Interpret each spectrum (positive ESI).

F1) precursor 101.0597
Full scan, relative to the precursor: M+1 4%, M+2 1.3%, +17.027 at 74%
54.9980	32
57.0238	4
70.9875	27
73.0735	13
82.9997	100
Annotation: Best ion formula, uncertain: C5H9O2+. A better scan would help confirm this. Some main peaks are unassigned, so the spectrum may be mixed. Elutes at 9.5 min. Collision energy 35.

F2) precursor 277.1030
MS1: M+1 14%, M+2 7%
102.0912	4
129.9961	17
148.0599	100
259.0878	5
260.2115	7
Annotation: [M+H]+ of C10H16N2O7; best candidate, uncertain: .gamma.-Glutamyl-L-glutamic Acid, NC(CCC(=O)NC(CCC(=O)O)C(=O)O)C(=O)O. (p = 0.56). Elutes at 9.5 min. Collision energy 35.
Ranked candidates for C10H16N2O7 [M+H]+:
- 0.56 .gamma.-Glutamyl-L-glutamic Acid, NC(CCC(=O)NC(CCC(=O)O)C(=O)O)C(=O)O
- 0.44 something else
Assigned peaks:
- 148.0599 C5H10NO4+

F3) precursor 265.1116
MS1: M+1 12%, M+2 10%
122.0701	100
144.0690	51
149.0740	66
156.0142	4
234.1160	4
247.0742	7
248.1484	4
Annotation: Best ion formula, uncertain: C12H17N4OS+. (p = 0.61). Elutes at 9.5 min. Collision energy 35.
Assigned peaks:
- 149.0740 C5H13N2OS+
- 122.0701 C6H8N3+

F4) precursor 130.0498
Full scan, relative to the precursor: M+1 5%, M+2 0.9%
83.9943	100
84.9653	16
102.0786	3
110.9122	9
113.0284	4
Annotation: Best ion formula, uncertain: C5H8NO3+. Some main peaks are unassigned, so the spectrum may be mixed. Elutes at 9.5 min. Collision energy 35.

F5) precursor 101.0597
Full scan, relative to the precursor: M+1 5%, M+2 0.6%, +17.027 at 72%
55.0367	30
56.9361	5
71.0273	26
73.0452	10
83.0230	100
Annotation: Best ion formula, uncertain: C5H9O2+. A better scan would help confirm this. Some main peaks are unassigned, so the spectrum may be mixed. Elutes at 9.5 min. Collision energy 35.

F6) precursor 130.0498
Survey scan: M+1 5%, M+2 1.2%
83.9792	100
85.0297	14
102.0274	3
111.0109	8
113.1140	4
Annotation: Composition C5H8NO3+; not identified further. A better scan would help confirm this. Some main peaks are unassigned, so the spectrum may be mixed. Elutes at 9.5 min. Collision energy 35.

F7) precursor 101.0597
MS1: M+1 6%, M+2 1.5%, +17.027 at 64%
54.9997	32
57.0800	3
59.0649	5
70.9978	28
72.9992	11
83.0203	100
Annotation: Best ion formula, uncertain: C5H9O2+. A better scan would help confirm this. Some main peaks are unassigned, so the spectrum may be mixed. Elutes at 9.5 min. Collision energy 35.

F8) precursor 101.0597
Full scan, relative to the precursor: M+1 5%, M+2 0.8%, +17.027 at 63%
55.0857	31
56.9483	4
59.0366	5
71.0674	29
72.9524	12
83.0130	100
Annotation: Best ion formula, uncertain: C5H9O2+. Some main peaks are unassigned, so the spectrum may be mixed. Elutes at 9.6 min. Collision energy 35.

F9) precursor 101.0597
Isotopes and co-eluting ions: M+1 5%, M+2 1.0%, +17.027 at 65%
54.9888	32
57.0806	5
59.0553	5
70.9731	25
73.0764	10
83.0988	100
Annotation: Best ion formula, uncertain: C5H9O2+. Some main peaks are unassigned, so the spectrum may be mixed. Elutes at 9.6 min. Collision energy 35.

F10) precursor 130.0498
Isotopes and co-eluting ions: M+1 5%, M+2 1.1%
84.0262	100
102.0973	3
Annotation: Composition C5H8NO3+; not identified further. A better scan would help confirm this. Some main peaks are unassigned, so the spectrum may be mixed. Elutes at 9.6 min. Collision energy 35.

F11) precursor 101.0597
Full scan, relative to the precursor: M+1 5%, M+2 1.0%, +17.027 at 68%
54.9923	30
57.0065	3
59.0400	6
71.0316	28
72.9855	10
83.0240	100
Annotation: Best ion formula, uncertain: C5H9O2+. A better scan would help confirm this. Some main peaks are unassigned, so the spectrum may be mixed. Elutes at 9.7 min. Collision energy 35.

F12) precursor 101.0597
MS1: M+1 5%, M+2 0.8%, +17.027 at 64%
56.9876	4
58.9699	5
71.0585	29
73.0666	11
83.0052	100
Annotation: Best ion formula, uncertain: C5H9O2+. A better scan would help confirm this. Some main peaks are unassigned, so the spectrum may be mixed. Elutes at 9.7 min. Collision energy 35.

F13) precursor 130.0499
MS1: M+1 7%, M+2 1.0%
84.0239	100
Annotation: Composition C5H8NO3+; not identified further. A better scan would help confirm this. Some main peaks are unassigned, so the spectrum may be mixed. Elutes at 9.7 min. Collision energy 35.

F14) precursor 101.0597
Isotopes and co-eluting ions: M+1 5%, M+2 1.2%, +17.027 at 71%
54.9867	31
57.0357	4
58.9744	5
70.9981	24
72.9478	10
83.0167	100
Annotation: Best ion formula, uncertain: C5H9O2+. A better scan would help confirm this. Some main peaks are unassigned, so the spectrum may be mixed. Elutes at 9.7 min. Collision energy 35.

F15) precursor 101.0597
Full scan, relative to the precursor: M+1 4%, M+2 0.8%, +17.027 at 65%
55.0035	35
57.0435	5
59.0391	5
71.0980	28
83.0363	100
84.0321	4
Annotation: Best ion formula, uncertain: C5H9O2+. Some main peaks are unassigned, so the spectrum may be mixed. Elutes at 9.8 min. Collision energy 35.

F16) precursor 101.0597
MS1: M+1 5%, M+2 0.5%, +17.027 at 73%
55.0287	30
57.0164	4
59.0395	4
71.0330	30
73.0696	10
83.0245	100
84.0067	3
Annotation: Best ion formula, uncertain: C5H9O2+. A better scan would help confirm this. Some main peaks are unassigned, so the spectrum may be mixed. Elutes at 9.8 min. Collision energy 35.

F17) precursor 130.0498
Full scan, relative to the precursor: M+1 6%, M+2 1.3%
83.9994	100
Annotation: Composition C5H8NO3+; not identified further. A better scan would help confirm this. Some main peaks are unassigned, so the spectrum may be mixed. Elutes at 9.8 min. Collision energy 35.

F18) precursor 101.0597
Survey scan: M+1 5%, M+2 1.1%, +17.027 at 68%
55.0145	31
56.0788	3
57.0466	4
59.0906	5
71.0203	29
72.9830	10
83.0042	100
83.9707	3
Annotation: Best ion formula, uncertain: C5H9O2+. Some main peaks are unassigned, so the spectrum may be mixed. Elutes at 9.8 min. Collision energy 35.

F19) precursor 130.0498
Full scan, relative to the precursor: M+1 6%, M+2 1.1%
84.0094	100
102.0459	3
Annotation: Composition C5H8NO3+; not identified further. A better scan would help confirm this. (p = 0.95). Elutes at 9.8 min. Collision energy 35.
Assigned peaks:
- 84.0094 C3H2NO2+ (C2H6O lost)

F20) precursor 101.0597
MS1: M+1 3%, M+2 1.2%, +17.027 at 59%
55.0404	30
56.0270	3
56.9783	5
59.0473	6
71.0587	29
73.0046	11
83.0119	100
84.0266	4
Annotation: Best ion formula, uncertain: C5H9O2+. This ion alone may not settle the call. Some main peaks are unassigned, so the spectrum may be mixed. Elutes at 9.9 min. Collision energy 35.

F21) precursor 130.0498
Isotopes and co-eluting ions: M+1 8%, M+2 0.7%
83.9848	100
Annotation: Best ion formula, uncertain: C5H8NO3+. A better scan would help confirm this. (p = 0.70). Elutes at 9.9 min. Collision energy 35.

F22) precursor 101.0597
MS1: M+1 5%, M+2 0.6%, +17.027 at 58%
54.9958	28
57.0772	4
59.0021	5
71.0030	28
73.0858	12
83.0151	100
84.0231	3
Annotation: Best ion formula, uncertain: C5H9O2+. This ion alone may not settle the call. Some main peaks are unassigned, so the spectrum may be mixed. Elutes at 9.9 min. Collision energy 35.

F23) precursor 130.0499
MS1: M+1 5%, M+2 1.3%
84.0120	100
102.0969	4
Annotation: Best ion formula, uncertain: C5H8NO3+. Some main peaks are unassigned, so the spectrum may be mixed. Elutes at 9.9 min. Collision energy 35.

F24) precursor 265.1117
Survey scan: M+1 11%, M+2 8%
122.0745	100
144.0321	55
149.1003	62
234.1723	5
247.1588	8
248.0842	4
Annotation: [M]+ of C12H17N4OS; best candidate, uncertain: Thiamine, Cc1ncc(C[n+]2csc(CCO)c2C)c(N)n1. (p = 0.54). Elutes at 9.9 min. Collision energy 35.
Ranked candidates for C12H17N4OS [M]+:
- 0.54 Thiamine, Cc1ncc(C[n+]2csc(CCO)c2C)c(N)n1
- 0.04 Cc1nc(N)cc(C[n+]2csc(CCO)c2C)n1
- 0.42 something else
Assigned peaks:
- 122.0745 C3H12N3S+

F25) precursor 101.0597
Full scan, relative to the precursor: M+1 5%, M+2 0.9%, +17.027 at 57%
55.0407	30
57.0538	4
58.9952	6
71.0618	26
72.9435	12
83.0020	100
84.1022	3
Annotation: Best ion formula, uncertain: C5H9O2+. Some main peaks are unassigned, so the spectrum may be mixed. Elutes at 10.0 min. Collision energy 35.

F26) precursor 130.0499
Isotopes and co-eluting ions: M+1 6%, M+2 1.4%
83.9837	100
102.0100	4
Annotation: Best ion formula, uncertain: C5H8NO3+. (p = 0.71). Elutes at 10.0 min. Collision energy 35.

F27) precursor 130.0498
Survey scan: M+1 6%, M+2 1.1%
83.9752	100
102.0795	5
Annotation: Best ion formula, uncertain: C5H8NO3+. A better scan would help confirm this. Some main peaks are unassigned, so the spectrum may be mixed. Elutes at 10.0 min. Collision energy 35.

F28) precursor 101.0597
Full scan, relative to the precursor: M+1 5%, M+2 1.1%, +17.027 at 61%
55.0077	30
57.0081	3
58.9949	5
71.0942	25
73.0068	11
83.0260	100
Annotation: Best ion formula, uncertain: C5H9O2+. This ion alone may not settle the call. Some main peaks are unassigned, so the spectrum may be mixed. Elutes at 10.0 min. Collision energy 35.

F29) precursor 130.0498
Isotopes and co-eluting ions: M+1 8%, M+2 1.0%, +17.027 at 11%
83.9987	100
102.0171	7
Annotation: Best ion formula, uncertain: C5H8NO3+. A better scan would help confirm this. Some main peaks are unassigned, so the spectrum may be mixed. Elutes at 10.0 min. Collision energy 35.

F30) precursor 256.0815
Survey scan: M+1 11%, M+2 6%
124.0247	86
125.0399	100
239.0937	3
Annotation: [M+H]+ of C11H13NO6; best candidate, uncertain: ribosylnicotinic acid, O=C([O-])c1ccc[n+](C2OC(CO)C(O)C2O)c1. A better scan would help confirm this. (p = 0.65). Elutes at 10.1 min. Collision energy 35.
Ranked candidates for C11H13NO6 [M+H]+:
- 0.65 ribosylnicotinic acid, O=C([O-])c1ccc[n+](C2OC(CO)C(O)C2O)c1
- 0.03 O=C([O-])c1ccc[n+](C2OCC(O)C(O)C2O)c1
- 0.32 something else
Assigned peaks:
- 124.0247 C2H6NO5+

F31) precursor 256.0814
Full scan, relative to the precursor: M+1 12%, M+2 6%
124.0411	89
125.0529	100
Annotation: Best ion formula, uncertain: C11H14NO6+. Some main peaks are unassigned, so the spectrum may be mixed. Elutes at 10.1 min. Collision energy 35.

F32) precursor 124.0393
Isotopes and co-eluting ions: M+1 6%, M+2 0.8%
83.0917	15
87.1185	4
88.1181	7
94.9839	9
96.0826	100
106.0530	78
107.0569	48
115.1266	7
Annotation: Composition C6H6NO2+; not identified further. A better scan would help confirm this. Some main peaks are unassigned, so the spectrum may be mixed. Elutes at 10.2 min. Collision energy 35.

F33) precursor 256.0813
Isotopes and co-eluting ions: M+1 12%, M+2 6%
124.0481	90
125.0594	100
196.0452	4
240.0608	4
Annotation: Best ion formula, uncertain: C11H14NO6+. A better scan would help confirm this. (p = 0.90). Elutes at 10.2 min. Collision energy 35.
Assigned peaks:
- 125.0594 C7H9O2+

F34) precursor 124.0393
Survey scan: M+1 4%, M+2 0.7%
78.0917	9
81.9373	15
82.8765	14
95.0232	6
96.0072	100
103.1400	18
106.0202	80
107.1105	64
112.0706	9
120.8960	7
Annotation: Composition C6H6NO2+; not identified further. A better scan would help confirm this. Some main peaks are unassigned, so the spectrum may be mixed. Elutes at 10.2 min. Collision energy 35.

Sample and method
Listed for the study as a whole: Physcomitrium patens, blank sample
MS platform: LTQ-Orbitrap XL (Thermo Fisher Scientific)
Sample: organism: Physcomitrium patens; strain: Gransden; treatment: 18O treatment
Study: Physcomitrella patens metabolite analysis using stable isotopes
